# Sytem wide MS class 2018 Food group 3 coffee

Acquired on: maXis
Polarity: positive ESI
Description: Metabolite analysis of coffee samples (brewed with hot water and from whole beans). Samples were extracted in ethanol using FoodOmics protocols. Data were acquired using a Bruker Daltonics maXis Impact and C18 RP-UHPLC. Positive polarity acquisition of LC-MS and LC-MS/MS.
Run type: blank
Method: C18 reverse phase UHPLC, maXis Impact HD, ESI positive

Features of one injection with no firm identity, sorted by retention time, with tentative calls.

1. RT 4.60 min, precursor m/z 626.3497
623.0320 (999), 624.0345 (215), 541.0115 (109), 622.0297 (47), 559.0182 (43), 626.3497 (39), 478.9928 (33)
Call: Best ion formula, uncertain: C32H52NO11+. A better scan would help confirm this. Some main peaks are unassigned, so the spectrum may be mixed.

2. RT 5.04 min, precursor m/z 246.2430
246.2418 (999, C14H32NO2+ precursor), 228.2315 (185, C14H30NO+ (H2O lost)), 106.0876 (89), 202.2206 (54), 88.0747 (41)
Call: Ion formula C14H32NO2+; adduct and structure open. A better scan would help confirm this. Estimated probability 0.98.

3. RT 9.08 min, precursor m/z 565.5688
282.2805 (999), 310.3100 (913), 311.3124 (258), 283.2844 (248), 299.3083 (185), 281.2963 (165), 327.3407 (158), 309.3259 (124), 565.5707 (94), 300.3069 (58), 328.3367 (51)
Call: Best ion formula, uncertain: C36H73N2O2+. This spectrum alone may not be enough to confirm it.

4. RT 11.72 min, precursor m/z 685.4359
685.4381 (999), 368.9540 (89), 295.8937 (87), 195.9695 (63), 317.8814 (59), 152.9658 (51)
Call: Ion formula C42H63NaO4P+; adduct and structure open. Another ion of the same compound would help confirm this.

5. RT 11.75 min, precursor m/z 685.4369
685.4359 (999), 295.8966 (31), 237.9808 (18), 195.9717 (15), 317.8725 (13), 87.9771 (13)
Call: Ion formula C42H63NaO4P+; adduct and structure open. Another ion of the same compound would help confirm this.

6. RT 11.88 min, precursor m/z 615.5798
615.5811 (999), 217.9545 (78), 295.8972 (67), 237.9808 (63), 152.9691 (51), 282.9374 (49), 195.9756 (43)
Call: Reads as inorganic or metal-containing ion. Estimated probability 0.80.

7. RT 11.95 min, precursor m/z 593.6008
310.3093 (999, C20H40NO+), 327.3355 (251, C20H43N2O+), 311.3106 (218), 309.3268 (147, C20H41N2+), 263.9574 (98), 593.6003 (75, C38H77N2O2+ precursor), 195.9706 (65), 328.3384 (62), 368.9503 (58), 215.9975 (57), 436.9363 (57), 173.9861 (55), 386.9691 (52)
Call: [M+H]+ of C38H76N2O2; a weak lead is CCCCCCCCCCCCCCCCCC(=O)NCCNC(=O)CCCCCCCCCCCCCCCCC or something close to it. A better scan would help confirm this. Estimated probability 0.58.
Ranked candidates for C38H76N2O2 [M+H]+: CCCCCCCCCCCCCCCCCC(=O)NCCNC(=O)CCCCCCCCCCCCCCCCC, p=0.58 | none of these, p=0.42

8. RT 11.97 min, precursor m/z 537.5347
282.2788 (999, C18H36NO+), 283.2825 (230), 299.3068 (175, C18H39N2O+), 281.2951 (159, C18H37N2+), 300.3073 (61), 537.5367 (31, C34H69N2O2+ precursor)
Call: [M+H]+ of C34H68N2O2; a weak lead is N-[2-(hexadecanoylamino)ethyl]hexadecanamide, CCCCCCCCCCCCCCCC(=O)NCCNC(=O)CCCCCCCCCCCCCCC or something close to it. Estimated probability 0.68.
Ranked candidates for C34H68N2O2 [M+H]+: N-[2-(hexadecanoylamino)ethyl]hexadecanamide, CCCCCCCCCCCCCCCC(=O)NCCNC(=O)CCCCCCCCCCCCCCC, p=0.68 | none of these, p=0.32

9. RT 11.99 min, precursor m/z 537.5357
282.2796 (999, C18H36NO+), 283.2823 (230), 299.3059 (223, C18H39N2O+), 281.2948 (139, C18H37N2+), 300.3105 (46), 537.5374 (40, C34H69N2O2+ precursor)
Call: [M+H]+ of C34H68N2O2; a weak lead is N-[2-(hexadecanoylamino)ethyl]hexadecanamide, CCCCCCCCCCCCCCCC(=O)NCCNC(=O)CCCCCCCCCCCCCCC or something close to it. Class: Fatty Acyls. Estimated probability 0.68.
Ranked candidates for C34H68N2O2 [M+H]+: N-[2-(hexadecanoylamino)ethyl]hexadecanamide, CCCCCCCCCCCCCCCC(=O)NCCNC(=O)CCCCCCCCCCCCCCC, p=0.68 | none of these, p=0.32

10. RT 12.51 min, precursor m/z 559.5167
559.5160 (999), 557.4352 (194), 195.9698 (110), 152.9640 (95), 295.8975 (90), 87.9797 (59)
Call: Reads as inorganic or metal-containing ion. Estimated probability 0.80.

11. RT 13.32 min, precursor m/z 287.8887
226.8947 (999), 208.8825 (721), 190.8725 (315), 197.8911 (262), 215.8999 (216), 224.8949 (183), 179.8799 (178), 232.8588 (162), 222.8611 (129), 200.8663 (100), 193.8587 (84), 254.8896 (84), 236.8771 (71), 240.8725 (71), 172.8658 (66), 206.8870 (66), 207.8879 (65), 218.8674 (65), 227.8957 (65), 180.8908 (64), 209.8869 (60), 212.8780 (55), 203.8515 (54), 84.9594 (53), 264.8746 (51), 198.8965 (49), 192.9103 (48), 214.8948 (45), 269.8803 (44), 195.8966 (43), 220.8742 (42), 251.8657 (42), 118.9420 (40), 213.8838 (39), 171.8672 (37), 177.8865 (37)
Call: Reads as inorganic or metal-containing ion. Estimated probability 0.80.

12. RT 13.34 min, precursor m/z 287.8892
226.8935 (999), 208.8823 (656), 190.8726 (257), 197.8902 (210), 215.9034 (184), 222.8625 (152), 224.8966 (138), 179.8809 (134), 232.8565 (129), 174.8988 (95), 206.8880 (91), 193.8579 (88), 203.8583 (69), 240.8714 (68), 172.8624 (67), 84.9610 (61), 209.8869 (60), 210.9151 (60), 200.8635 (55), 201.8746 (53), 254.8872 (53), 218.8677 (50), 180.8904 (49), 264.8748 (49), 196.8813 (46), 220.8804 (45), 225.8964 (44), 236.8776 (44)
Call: Reads as inorganic or metal-containing ion. Estimated probability 0.80.
